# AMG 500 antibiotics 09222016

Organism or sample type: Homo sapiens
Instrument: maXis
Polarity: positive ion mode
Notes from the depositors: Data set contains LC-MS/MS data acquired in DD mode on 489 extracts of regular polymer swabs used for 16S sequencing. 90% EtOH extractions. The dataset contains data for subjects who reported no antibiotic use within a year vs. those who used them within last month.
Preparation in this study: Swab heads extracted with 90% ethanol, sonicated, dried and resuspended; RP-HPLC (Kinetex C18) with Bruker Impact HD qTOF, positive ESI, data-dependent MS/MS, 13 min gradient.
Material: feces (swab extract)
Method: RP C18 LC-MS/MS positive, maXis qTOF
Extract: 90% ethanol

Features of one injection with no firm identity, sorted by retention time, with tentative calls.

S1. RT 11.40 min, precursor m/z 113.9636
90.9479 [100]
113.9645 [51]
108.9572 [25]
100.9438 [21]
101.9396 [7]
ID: Probably not a sample metabolite as such: iron adduct ion, FeC2H4NO+. Confidence 0.96.

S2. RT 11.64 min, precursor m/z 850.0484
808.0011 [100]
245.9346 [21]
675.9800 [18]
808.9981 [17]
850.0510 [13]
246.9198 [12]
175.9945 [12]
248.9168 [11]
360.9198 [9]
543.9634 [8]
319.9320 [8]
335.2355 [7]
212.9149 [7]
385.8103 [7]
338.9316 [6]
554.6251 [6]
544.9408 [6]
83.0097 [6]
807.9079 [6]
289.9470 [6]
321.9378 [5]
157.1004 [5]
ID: Mass differences fit C3H6 to 808.0011. Fragments with one fitting formula: 157.1004 C12H13+. No confident formula. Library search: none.

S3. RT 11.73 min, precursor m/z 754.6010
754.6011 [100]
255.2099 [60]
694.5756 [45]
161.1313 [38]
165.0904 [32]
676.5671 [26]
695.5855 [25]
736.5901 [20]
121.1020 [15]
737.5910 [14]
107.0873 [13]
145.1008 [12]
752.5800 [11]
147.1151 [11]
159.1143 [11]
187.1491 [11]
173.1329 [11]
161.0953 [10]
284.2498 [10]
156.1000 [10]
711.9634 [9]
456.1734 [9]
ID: Ion formula probably C47H80NO6+. Confidence 0.58.
Peak assignments: 121.1020 = C9H13+; 145.1008 = C11H13+; 161.0953 = C11H13O+; 161.1313 = C12H17+; 165.0904 = C10H13O2+; 173.1329 = C13H17+; 187.1491 = C14H19+; 255.2099 = C19H27+; 284.2498 = C21H32+•; 676.5671 = C45H74NO3+ (C2H6O3 lost); 694.5756 = C45H76NO4+ (C2H4O2 lost); 695.5855 = C45H77NO4+•; 736.5901 = C47H78NO5+ (H2O lost); 737.5910 = C47H79NO5+•; 754.6011 = C47H80NO6+ precursor

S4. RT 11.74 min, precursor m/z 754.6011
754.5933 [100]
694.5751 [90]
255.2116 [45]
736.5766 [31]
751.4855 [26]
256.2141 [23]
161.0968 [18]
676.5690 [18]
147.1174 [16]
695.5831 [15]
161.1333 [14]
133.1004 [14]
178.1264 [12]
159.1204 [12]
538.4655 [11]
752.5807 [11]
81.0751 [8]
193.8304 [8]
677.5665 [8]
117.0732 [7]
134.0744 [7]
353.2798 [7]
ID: Ion formula probably C47H80NO6+. This scan alone may not settle the call. Confidence 0.78.
Peak assignments: 133.1004 = C10H13+; 147.1174 = C11H15+; 161.0968 = C11H13O+; 161.1333 = C12H17+; 255.2116 = C19H27+; 676.5690 = C45H74NO3+ (C2H6O3 lost); 677.5665 = C42H77O6+ (C5H3N lost); 694.5751 = C45H76NO4+ (C2H4O2 lost); 695.5831 = C45H77NO4+•; 754.5933 = C47H80NO6+ precursor

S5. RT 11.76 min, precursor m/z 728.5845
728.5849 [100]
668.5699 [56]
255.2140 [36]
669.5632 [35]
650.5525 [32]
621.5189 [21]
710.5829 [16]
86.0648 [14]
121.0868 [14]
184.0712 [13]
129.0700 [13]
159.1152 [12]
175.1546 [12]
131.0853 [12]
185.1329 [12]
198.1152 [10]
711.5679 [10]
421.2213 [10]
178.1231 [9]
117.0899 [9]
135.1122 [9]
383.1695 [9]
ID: Fragments with one fitting formula: 135.1122 C5H15N2O2+, 131.0853 C10H11+, 129.0700 C10H9+, 121.0868 C5H13O3+. No confident formula. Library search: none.

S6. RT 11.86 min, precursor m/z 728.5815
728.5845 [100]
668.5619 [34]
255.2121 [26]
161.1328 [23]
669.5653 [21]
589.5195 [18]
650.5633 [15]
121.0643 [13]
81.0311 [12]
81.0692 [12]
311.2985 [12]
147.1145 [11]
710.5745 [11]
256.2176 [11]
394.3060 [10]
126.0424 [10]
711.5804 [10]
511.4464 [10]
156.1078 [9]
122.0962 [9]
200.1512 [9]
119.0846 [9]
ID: Ion formula probably C45H78NO6+. Confidence 0.58.
Peak assignments: 81.0692 = C6H9+; 119.0846 = C9H11+; 121.0643 = C8H9O+; 161.1328 = C12H17+; 255.2121 = C19H27+; 394.3060 = C24H42O4+•; 589.5195 = C38H69O4+ (C7H9NO2 lost); 650.5633 = C44H74O3+•; 668.5619 = C43H74NO4+ (C2H4O2 lost); 669.5653 = C43H75NO4+•; 710.5745 = C45H76NO5+ (H2O lost); 711.5804 = C45H77NO5+•; 728.5845 = C45H78NO6+ precursor

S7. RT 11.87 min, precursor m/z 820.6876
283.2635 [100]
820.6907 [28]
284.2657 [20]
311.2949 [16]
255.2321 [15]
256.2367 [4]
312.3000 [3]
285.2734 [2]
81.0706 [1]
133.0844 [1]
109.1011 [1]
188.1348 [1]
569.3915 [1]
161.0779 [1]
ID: [M+NH4]+ of C46H90O10; a weak lead is CCCCCCCCCCCCCCCC(=O)OCCOCCOCCOCCOCCOCCOCCOC(=O)CCCCCCCCCCCCCCC or something close to it. Confidence 0.54.
Structure candidates for C46H90O10 [M+NH4]+, most likely first: CCCCCCCCCCCCCCCC(=O)OCCOCCOCCOCCOCCOCCOCCOC(=O)CCCCCCCCCCCCCCC (0.54); none of these (0.46)
Peak assignments: 255.2321 = C16H31O2+; 283.2635 = C18H35O2+; 311.2949 = C20H39O2+; 820.6907 = C46H94NO10+ precursor

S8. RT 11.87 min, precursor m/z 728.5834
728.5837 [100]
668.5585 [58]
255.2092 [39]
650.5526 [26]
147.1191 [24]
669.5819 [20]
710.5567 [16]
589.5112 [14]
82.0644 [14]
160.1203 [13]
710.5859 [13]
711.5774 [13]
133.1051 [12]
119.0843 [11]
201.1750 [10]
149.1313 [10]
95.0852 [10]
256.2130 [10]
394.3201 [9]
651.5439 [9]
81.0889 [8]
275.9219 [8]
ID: Mass differences fit C2H4O2 to 668.5585. Fragments with one fitting formula: 95.0852 C7H11+, 82.0644 C5H8N+. No confident formula. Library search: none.

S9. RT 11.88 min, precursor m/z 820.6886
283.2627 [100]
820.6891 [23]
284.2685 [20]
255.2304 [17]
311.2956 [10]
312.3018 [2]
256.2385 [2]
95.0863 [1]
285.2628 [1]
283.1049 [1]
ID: [M+NH4]+ of C46H90O10; a weak lead is CCCCCCCCCCCCCCCC(=O)OCCOCCOCCOCCOCCOCCOCCOC(=O)CCCCCCCCCCCCCCC or something close to it. Confidence 0.54.
Structure candidates for C46H90O10 [M+NH4]+, most likely first: CCCCCCCCCCCCCCCC(=O)OCCOCCOCCOCCOCCOCCOCCOC(=O)CCCCCCCCCCCCCCC (0.54); none of these (0.46)
Peak assignments: 255.2304 = C16H31O2+; 283.2627 = C18H35O2+; 311.2956 = C20H39O2+; 820.6891 = C46H94NO10+ precursor

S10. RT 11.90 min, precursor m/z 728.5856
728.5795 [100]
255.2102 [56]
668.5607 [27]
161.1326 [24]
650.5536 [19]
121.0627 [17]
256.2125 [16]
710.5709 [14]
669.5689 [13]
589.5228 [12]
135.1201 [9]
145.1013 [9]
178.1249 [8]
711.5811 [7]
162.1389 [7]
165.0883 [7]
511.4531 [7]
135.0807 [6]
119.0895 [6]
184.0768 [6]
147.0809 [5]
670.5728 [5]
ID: Mass differences fit C2H4O2 to 668.5607. Fragments with one fitting formula: 161.1326 C12H17+, 145.1013 C11H13+, 135.0807 C9H11O+. No confident formula. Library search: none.

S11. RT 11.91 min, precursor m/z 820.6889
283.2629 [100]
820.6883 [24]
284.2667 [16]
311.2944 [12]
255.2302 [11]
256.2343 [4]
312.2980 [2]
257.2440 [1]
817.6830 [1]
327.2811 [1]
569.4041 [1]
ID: [M+NH4]+ of C46H90O10; a weak lead is CCCCCCCCCCCCCCCC(=O)OCCOCCOCCOCCOCCOCCOCCOC(=O)CCCCCCCCCCCCCCC or something close to it. Confidence 0.54.
Structure candidates for C46H90O10 [M+NH4]+, most likely first: CCCCCCCCCCCCCCCC(=O)OCCOCCOCCOCCOCCOCCOCCOC(=O)CCCCCCCCCCCCCCC (0.54); none of these (0.46)
Peak assignments: 255.2302 = C16H31O2+; 283.2629 = C18H35O2+; 311.2944 = C20H39O2+; 820.6883 = C46H94NO10+ precursor

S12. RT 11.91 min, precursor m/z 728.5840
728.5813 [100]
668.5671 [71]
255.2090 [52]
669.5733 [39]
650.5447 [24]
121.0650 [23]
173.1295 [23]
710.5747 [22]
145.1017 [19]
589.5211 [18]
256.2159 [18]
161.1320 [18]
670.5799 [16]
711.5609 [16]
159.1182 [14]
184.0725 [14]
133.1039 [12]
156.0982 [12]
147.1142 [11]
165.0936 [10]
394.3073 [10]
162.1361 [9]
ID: Mass differences fit H2O to 710.5747. Fragments with one fitting formula: 161.1320 C12H17+, 145.1017 C11H13+, 121.0650 C8H9O+. No confident formula. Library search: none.

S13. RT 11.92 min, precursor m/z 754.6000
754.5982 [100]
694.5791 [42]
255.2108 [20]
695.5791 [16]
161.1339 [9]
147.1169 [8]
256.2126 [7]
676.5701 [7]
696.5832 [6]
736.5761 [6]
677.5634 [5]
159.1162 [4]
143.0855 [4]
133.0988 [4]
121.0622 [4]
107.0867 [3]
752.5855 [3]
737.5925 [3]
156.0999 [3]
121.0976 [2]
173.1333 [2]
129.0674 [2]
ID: Ion formula probably C47H80NO6+. This scan alone may not settle the call. Confidence 0.76.
Peak assignments: 143.0855 = C11H11+; 147.1169 = C11H15+; 159.1162 = C12H15+; 173.1333 = C13H17+; 255.2108 = C19H27+; 676.5701 = C45H74NO3+ (C2H6O3 lost); 694.5791 = C45H76NO4+ (C2H4O2 lost); 754.5982 = C47H80NO6+ precursor

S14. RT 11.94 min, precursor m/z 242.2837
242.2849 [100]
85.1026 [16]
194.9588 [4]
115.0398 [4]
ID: Ion formula probably C16H36N+. This scan alone may not settle the call.

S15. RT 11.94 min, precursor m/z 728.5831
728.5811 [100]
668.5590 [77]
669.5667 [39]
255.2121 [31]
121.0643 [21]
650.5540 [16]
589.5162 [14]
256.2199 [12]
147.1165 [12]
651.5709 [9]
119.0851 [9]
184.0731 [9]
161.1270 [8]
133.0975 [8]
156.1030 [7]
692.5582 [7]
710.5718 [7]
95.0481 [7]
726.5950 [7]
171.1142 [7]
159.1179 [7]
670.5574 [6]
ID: Ion formula probably C45H78NO6+. Confidence 0.58.
Peak assignments: 95.0481 = C6H7O+; 119.0851 = C9H11+; 121.0643 = C8H9O+; 147.1165 = C11H15+; 184.0731 = C9H12O4+•; 255.2121 = C19H27+; 256.2199 = C19H28+•; 589.5162 = C38H69O4+ (C7H9NO2 lost); 650.5540 = C43H72NO3+ (C2H6O3 lost); 651.5709 = C44H75O3+ (CH3NO3 lost); 668.5590 = C43H74NO4+ (C2H4O2 lost); 669.5667 = C43H75NO4+•; 692.5582 = C45H74NO4+ (2 H2O lost); 710.5718 = C45H76NO5+ (H2O lost); 728.5811 = C45H78NO6+ precursor

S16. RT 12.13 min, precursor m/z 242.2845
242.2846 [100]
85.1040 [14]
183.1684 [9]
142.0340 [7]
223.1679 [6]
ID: Composition C16H36N+; not identified further.

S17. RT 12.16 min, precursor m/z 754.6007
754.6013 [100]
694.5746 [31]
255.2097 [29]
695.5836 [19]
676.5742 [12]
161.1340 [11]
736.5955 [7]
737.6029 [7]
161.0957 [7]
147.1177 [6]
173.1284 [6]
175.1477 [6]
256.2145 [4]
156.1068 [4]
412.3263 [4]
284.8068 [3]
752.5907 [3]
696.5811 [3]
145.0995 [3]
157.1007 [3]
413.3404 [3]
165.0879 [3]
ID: Ion formula probably C47H80NO6+. Confidence 0.60.
Peak assignments: 147.1177 = C11H15+; 157.1007 = C12H13+; 161.0957 = C11H13O+; 175.1477 = C13H19+; 255.2097 = C19H27+; 413.3404 = C28H45O2+; 676.5742 = C46H76O3+•; 694.5746 = C45H76NO4+ (C2H4O2 lost); 695.5836 = C45H77NO4+•; 754.6013 = C47H80NO6+ precursor

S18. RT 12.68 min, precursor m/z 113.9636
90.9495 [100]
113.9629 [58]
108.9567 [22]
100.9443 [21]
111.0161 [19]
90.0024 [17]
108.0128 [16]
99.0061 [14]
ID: Likely inorganic or metal-containing ion. Confidence 0.80.

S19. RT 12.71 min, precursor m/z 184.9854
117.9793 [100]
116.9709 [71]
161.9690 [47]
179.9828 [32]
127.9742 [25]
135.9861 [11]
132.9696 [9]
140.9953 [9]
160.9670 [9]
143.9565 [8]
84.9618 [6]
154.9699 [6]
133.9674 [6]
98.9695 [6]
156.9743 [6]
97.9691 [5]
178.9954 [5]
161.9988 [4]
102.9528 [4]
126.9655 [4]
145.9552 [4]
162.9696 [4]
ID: Likely inorganic or metal-containing ion. Confidence 0.80.

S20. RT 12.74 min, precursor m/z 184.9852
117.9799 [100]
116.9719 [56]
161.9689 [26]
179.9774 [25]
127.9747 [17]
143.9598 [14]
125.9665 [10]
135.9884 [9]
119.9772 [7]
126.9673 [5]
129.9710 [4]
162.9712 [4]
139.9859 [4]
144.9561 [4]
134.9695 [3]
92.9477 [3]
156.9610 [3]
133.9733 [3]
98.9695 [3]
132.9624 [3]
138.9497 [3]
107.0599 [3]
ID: Likely inorganic or metal-containing ion. Confidence 0.80.

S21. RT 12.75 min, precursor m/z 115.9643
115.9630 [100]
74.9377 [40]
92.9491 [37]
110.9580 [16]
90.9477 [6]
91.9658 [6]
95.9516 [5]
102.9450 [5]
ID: Likely inorganic or metal-containing ion. Confidence 0.80.

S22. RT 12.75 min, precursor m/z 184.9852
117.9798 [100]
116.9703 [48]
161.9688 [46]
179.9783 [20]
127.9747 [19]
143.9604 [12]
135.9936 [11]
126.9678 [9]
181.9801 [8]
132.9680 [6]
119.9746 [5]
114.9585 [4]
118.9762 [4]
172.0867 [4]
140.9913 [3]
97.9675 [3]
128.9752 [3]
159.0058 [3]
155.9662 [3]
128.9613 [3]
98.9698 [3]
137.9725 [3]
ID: Likely inorganic or metal-containing ion. Confidence 0.80.
